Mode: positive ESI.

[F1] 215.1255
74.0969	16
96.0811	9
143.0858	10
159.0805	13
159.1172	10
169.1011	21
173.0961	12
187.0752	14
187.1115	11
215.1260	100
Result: Ion formula C9H20NaO4+; adduct and structure open. Another ion of the same compound would help confirm this. RT 2.5 min.

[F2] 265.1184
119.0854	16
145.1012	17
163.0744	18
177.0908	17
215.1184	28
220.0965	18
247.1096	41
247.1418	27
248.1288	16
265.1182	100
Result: Likely formula C13H16N2O4 ([M+H]+, ion C13H17N2O4+). RT 2.4 min.

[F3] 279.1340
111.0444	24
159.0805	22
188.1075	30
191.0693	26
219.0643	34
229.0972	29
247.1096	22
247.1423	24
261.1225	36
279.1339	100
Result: Best ion formula, uncertain: C14H19N2O4+. A better scan would help confirm this. RT 2.6 min.
Ranked candidates for C14H18N2O4 [M+H]+: 0.27 Moskene, Cc1c([N+](=O)[O-])cc2c(c1[N+](=O)[O-])C(C)(C)CC2(C)C; 0.73 something else
Fragment ions: 279.1339: C14H19N2O4+ precursor; 229.0972: C13H13N2O2+ (loss of CH6O2); 188.1075: C12H14NO+ (loss of C2H5NO3); 159.0805: C11H11O+; 111.0444: C6H7O2+

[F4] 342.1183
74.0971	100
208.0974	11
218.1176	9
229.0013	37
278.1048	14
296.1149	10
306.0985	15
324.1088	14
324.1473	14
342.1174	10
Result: Best ion formula, uncertain: C15H20NO8+. RT 2.7 min.
Fragment ions: 342.1174: C15H20NO8+ precursor; 324.1088: C15H18NO7+ (loss of H2O); 306.0985: C15H16NO6+ (loss of 2 H2O); 218.1176: C13H16NO2+; 208.0974: C11H14NO3+; 74.0971: C4H12N+

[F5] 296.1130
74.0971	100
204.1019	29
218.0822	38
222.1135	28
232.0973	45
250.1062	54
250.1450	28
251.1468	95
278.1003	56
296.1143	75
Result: Likely formula C14H17NO6 ([M+H]+, ion C14H18NO6+). RT 2.5 min.
Ranked candidates for C14H17NO6 [M+H]+: 0.10 O=C(O)CCC(C(=O)O)N1C(=O)C2C3CCC(C3)C2C1=O; 0.90 something else
Fragment ions: 296.1143: C14H18NO6+ precursor; 232.0973: C13H14NO3+ (loss of CH2O2 + H2O); 222.1135: C12H16NO3+ (loss of C2H2O3); 218.0822: C12H12NO3+ (loss of C2H6O3); 204.1019: C12H14NO2+ (loss of C2H4O4); 74.0971: C4H12N+

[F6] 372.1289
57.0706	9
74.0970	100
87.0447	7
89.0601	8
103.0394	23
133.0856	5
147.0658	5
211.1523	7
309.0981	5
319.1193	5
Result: Best ion formula, uncertain: C16H22NO9+. RT 2.7 min.
Fragment ions: 309.0981: C15H17O7+ (loss of CH5NO2); 147.0658: C6H11O4+; 133.0856: C6H13O3+; 103.0394: C4H7O3+; 89.0601: C4H9O2+; 87.0447: C4H7O2+; 74.0970: C4H12N+; 57.0706: C4H9+

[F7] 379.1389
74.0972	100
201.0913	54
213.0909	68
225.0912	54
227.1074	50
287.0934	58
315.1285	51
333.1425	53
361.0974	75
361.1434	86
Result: Likely formula C19H22O8 ([M+H]+, ion C19H23O8+). RT 2.3 min.
Fragment ions: 227.1074: C15H15O2+; 225.0912: C15H13O2+; 213.0909: C14H13O2+; 201.0913: C13H13O2+

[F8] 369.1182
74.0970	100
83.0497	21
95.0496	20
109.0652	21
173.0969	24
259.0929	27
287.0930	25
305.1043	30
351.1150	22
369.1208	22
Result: Likely formula C17H20O9 ([M+H]+, ion C17H21O9+). RT 2.7 min.
Fragment ions: 369.1208: C17H21O9+ precursor; 287.0930: C16H15O5+ (loss of CH6O4); 173.0969: C12H13O+; 109.0652: C7H9O+; 95.0496: C6H7O+; 83.0497: C5H7O+

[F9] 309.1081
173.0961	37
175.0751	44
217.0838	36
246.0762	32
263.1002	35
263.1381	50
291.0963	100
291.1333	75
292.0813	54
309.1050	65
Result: Likely formula C14H16N2O6 ([M+H]+, ion C14H17N2O6+). A better scan would help confirm this. RT 2.4 min.
Fragment ions: 246.0762: C13H12NO4+ (loss of CH5NO2); 175.0751: C11H11O2+; 173.0961: C12H13O+

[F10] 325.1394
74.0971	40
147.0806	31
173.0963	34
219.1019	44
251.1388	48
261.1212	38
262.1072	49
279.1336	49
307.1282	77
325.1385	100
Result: Best ion formula, uncertain: C15H21N2O6+. RT 2.5 min.
Fragment ions: 325.1385: C15H21N2O6+ precursor; 262.1072: C14H16NO4+ (loss of CH5NO2); 219.1019: C13H15O3+; 173.0963: C12H13O+; 147.0806: C10H11O+; 74.0971: C4H12N+

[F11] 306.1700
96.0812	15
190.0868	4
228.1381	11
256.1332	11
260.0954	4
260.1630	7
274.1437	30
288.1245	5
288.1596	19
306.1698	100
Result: Likely formula C17H23NO4 ([M+H]+, ion C17H24NO4+). RT 2.3 min.
Fragment ions: 306.1698: C17H24NO4+ precursor; 288.1596: C17H22NO3+ (loss of H2O); 274.1437: C16H20NO3+ (loss of CH4O); 256.1332: C16H18NO2+ (loss of CH6O2); 228.1381: C15H18NO+ (loss of C2H6O3); 190.0868: C11H12NO2+; 96.0812: C6H10N+

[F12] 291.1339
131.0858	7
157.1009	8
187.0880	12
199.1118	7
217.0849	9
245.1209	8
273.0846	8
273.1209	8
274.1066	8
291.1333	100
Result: Best ion formula, uncertain: C15H19N2O4+. RT 2.5 min.
Fragment ions: 291.1333: C15H19N2O4+ precursor; 199.1118: C14H15O+ (loss of CH4N2O3); 187.0880: C11H11N2O+; 157.1009: C12H13+; 131.0858: C10H11+

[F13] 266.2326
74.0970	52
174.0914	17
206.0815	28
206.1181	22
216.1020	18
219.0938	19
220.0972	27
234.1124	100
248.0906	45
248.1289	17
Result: Best ion formula, uncertain: C13H32NO4+. The call may need more than this one scan. Some main peaks are unassigned, so the spectrum may be mixed. RT 2.6 min.

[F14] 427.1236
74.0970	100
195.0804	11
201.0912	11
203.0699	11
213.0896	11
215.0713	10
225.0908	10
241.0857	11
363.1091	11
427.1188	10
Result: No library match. Formula: undetermined. Mass differences fit CH2O2 + H2O to 363.1091. Low-mass fragments fit 74.0970 C4H12N+. RT 2.7 min.

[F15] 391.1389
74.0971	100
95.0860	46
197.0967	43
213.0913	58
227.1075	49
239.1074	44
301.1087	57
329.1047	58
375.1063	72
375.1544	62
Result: Likely formula C20H22O8 ([M+H]+, ion C20H23O8+). RT 2.7 min.
Fragment ions: 301.1087: C17H17O5+ (loss of C3H6O3); 239.1074: C16H15O2+; 227.1075: C15H15O2+; 213.0913: C14H13O2+; 197.0967: C14H13O+; 95.0860: C7H11+

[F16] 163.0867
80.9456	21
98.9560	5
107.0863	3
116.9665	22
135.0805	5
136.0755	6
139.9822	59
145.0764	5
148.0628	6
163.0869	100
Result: Best ion formula, uncertain: C9H11N2O+. Some main peaks are unassigned, so the spectrum may be mixed. RT 2.4 min.

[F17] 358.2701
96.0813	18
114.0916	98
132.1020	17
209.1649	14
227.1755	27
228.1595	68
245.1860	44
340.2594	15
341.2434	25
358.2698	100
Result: Likely 6-[6-(6-aminohexanoylamino)hexanoylamino]hexanoic acid, NCCCCCC(=O)NCCCCCC(=O)NCCCCCC(=O)O (C18H35N3O4, [M+H]+). RT 2.3 min.
Ranked candidates for C18H35N3O4 [M+H]+: 0.71 6-[6-(6-aminohexanoylamino)hexanoylamino]hexanoic acid, NCCCCCC(=O)NCCCCCC(=O)NCCCCCC(=O)O; 0.29 something else
Fragment ions: 358.2698: C18H36N3O4+ precursor; 245.1860: C12H25N2O3+ (*NCCCCCC(=O)NCCCCCC(=O)O); 228.1595: C12H22NO3+ (*CCCCCC(=O)NCCCCCC(=O)O); 227.1755: C12H23N2O2+ (*C(=O)CCCCCNC(=O)CCCCCN); 209.1649: C12H21N2O+; 132.1020: C6H14NO2+ (*NCCCCCC(=O)O); 114.0916: C6H12NO+ (*C(=O)CCCCCN); 96.0813: C6H10N+

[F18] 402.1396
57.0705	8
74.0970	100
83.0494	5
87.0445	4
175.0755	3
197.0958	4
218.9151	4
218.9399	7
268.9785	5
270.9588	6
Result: Best ion formula, uncertain: C17H24NO10+. Another ion of the same compound would help confirm this. RT 2.7 min.
Fragment ions: 83.0494: C5H7O+; 74.0970: C4H12N+; 57.0705: C4H9+

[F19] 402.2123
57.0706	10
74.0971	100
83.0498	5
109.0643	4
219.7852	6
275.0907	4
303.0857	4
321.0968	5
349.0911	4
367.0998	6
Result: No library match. Ranked ion formulas (unconfirmed): C19H32NO8+ (36% of fragment height). Low-mass fragments fit 74.0971 C4H12N+. RT 2.6 min.

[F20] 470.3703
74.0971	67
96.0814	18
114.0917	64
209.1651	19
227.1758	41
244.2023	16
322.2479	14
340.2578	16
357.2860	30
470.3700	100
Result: Best ion formula, uncertain: C24H48N5O4+. RT 2.4 min.
Fragment ions: 470.3700: C24H48N5O4+ precursor; 244.2023: C12H26N3O2+; 227.1758: C12H23N2O2+; 209.1651: C12H21N2O+; 114.0917: C6H12NO+; 96.0814: C6H10N+; 74.0971: C4H12N+

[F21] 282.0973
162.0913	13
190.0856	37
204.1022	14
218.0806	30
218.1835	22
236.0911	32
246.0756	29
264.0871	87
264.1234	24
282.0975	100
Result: Likely formula C13H15NO6 ([M+H]+, ion C13H16NO6+). RT 2.4 min.

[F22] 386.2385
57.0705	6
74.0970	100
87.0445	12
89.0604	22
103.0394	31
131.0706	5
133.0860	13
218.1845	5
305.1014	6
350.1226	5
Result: Best ion formula, uncertain: C16H36NO9+. RT 2.6 min.
Fragment ions: 133.0860: C6H13O3+; 131.0706: C6H11O3+; 103.0394: C4H7O3+; 89.0604: C4H9O2+; 87.0445: C4H7O2+; 57.0705: C4H9+

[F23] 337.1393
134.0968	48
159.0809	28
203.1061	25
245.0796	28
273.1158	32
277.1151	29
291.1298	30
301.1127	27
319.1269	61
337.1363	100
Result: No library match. Formula: undetermined. Low-mass fragments fit 134.0968 C9H12N+. RT 2.5 min.

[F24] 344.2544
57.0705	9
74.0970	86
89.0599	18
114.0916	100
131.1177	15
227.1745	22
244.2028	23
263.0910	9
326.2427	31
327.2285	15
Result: Likely formula C17H33N3O4 ([M+H]+, ion C17H34N3O4+). RT 2.7 min.
Fragment ions: 327.2285: C17H31N2O4+ (loss of NH3); 244.2028: C12H26N3O2+; 131.1177: C6H15N2O+; 114.0916: C6H12NO+; 74.0970: C4H12N+; 57.0705: C4H9+

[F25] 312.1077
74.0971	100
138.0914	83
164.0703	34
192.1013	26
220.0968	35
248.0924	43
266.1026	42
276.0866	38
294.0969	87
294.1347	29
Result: Likely formula C14H17NO7 ([M+H]+, ion C14H18NO7+). RT 2.6 min.
Fragment ions: 276.0866: C14H14NO5+ (loss of 2 H2O); 266.1026: C13H16NO5+ (loss of CH2O2); 248.0924: C13H14NO4+ (loss of CH2O2 + H2O); 220.0968: C12H14NO3+ (loss of C2H4O4); 164.0703: C9H10NO2+; 138.0914: C8H12NO+; 74.0971: C4H12N+

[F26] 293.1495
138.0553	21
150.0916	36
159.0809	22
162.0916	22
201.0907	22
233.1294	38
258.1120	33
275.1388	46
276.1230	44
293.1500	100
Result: Ion formula C15H21N2O4+; adduct and structure open. RT 2.7 min.
Ranked candidates for C15H20N2O4 [M+H]+: 0.11 Bripiodionen, CC(C)C1OC(=C2C(=O)C(CC(N)=O)N=C2O)C=CC1C; 0.11 Epiderstatin, CC1CC(C)C(O)=NC1=CC(=O)CC1CC(=O)N=C(O)C1; 0.78 something else
Fragment ions: 293.1500: C15H21N2O4+ precursor; 276.1230: C15H18NO4+ (loss of NH3); 233.1294: C13H17N2O2+ (loss of C2H4O2); 201.0907: C13H13O2+ (loss of C2H8N2O2); 162.0916: C10H12NO+; 159.0809: C11H11O+; 150.0916: C9H12NO+; 138.0553: C7H8NO2+

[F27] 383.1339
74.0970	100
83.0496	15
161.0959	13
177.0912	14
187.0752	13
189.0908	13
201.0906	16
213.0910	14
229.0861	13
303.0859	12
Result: Likely formula C18H22O9 ([M+H]+, ion C18H23O9+). RT 2.5 min.

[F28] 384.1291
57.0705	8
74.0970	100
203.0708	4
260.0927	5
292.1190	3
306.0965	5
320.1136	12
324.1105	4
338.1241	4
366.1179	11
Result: Likely formula C17H21NO9 ([M+H]+, ion C17H22NO9+). A better scan would help confirm this. RT 2.4 min.
Fragment ions: 320.1136: C16H18NO6+ (loss of CH2O2 + H2O); 260.0927: C14H14NO4+; 74.0970: C4H12N+; 57.0705: C4H9+

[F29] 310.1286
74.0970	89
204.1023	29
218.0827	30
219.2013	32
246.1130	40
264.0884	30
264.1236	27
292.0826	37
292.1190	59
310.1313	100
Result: Likely formula C15H19NO6 ([M+H]+, ion C15H20NO6+). RT 2.5 min.
Fragment ions: 310.1313: C15H20NO6+ precursor; 292.1190: C15H18NO5+ (loss of H2O); 264.1236: C14H18NO4+ (loss of CH2O2); 264.0884: C13H14NO5+ (loss of C2H6O); 246.1130: C14H16NO3+ (loss of CH2O2 + H2O); 218.0827: C12H12NO3+ (loss of C3H8O3); 204.1023: C12H14NO2+; 74.0970: C4H12N+

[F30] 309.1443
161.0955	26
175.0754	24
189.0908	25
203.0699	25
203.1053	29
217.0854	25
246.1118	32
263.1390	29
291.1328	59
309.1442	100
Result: Best ion formula, uncertain: C15H21N2O5+. A better scan would help confirm this. RT 2.6 min.
Fragment ions: 309.1442: C15H21N2O5+ precursor; 263.1390: C14H19N2O3+ (loss of CH2O2); 203.0699: C12H11O3+; 189.0908: C12H13O2+; 175.0754: C11H11O2+

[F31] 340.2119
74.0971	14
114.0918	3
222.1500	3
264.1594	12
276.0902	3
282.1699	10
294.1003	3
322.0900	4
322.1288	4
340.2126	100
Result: Best ion formula, uncertain: C18H30NO5+. RT 2.3 min.
Fragment ions: 340.2126: C18H30NO5+ precursor; 282.1699: C15H24NO4+ (loss of C3H6O); 264.1594: C15H22NO3+ (loss of C3H8O2); 222.1500: C13H20NO2+; 114.0918: C6H12NO+; 74.0971: C4H12N+

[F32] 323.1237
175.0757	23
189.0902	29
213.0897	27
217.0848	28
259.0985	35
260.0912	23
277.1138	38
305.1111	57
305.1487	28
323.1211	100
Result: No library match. Formula: undetermined. RT 2.6 min.

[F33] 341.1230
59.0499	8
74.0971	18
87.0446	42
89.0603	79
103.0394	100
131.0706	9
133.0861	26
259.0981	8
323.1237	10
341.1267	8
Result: Likely formula C16H20O8 ([M+H]+, ion C16H21O8+). RT 2.6 min.
Fragment ions: 341.1267: C16H21O8+ precursor; 259.0981: C15H15O4+ (loss of CH6O4); 133.0861: C6H13O3+; 131.0706: C6H11O3+; 103.0394: C4H7O3+; 89.0603: C4H9O2+; 87.0446: C4H7O2+; 59.0499: C3H7O+

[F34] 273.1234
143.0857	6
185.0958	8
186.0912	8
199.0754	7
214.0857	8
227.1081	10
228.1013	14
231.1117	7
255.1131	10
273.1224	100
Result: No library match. Formula: undetermined. Mass differences fit H2O to 255.1131. Low-mass fragments fit 143.0857 C11H11+. RT 2.6 min.

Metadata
Source given for the study: environmental samples
Instrument: Q Exactive HF
Preparation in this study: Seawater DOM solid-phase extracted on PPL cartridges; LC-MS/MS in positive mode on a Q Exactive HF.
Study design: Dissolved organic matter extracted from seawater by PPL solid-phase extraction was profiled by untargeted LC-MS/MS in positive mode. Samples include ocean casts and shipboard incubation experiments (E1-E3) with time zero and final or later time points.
Sample metadata: material: seawater dissolved organic matter; extract: PPL solid-phase extraction; method: LC-MS/MS positive mode, Q Exactive HF; setting: incubation experiment E3
Project: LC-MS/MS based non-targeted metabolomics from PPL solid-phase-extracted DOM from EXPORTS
Tags: DOM, LC-MS/MS
